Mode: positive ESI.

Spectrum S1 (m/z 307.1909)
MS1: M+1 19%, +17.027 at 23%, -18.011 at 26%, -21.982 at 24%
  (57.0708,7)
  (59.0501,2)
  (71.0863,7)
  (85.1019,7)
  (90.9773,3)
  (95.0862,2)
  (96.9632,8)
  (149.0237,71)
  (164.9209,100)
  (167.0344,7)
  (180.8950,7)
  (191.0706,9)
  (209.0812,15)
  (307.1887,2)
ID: Likely formula C18H26O4 ([M+H]+, ion C18H27O4+). Some main peaks are unassigned, so the spectrum may be mixed. It comes off at 7.7 min. Collision energy 27.5.

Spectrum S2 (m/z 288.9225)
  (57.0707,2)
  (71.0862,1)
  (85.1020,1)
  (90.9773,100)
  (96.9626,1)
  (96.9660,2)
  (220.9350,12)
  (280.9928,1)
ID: Likely inorganic or metal-containing ion. Estimated probability 0.80. It comes off at 7.7 min. Collision energy 27.5.

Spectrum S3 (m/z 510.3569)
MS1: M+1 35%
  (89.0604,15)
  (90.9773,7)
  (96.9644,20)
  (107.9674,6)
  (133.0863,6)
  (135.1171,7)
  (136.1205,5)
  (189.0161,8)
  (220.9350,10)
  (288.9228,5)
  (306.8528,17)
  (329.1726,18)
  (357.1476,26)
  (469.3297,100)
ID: Small ions: 133.0863 C6H13O3+, 89.0604 C4H9O2+. Ranked ion formulas (unconfirmed): C25H53NO7P+ (46% of fragment height). It comes off at 7.7 min. Collision energy 27.5.

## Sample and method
Species: Homo sapiens
Acquired on: Thermo Q Exactive Orbitrap
Clinical group: healthy
Material: adipose tissue
Extract: hexane phase (neutral lipids)
Run details: extraction phase: HEX; sample source: Abdominal WAT; chromatography: Reversed phase; Thermo Accucore C18 (150 x 2.1mm,2.6um)
Data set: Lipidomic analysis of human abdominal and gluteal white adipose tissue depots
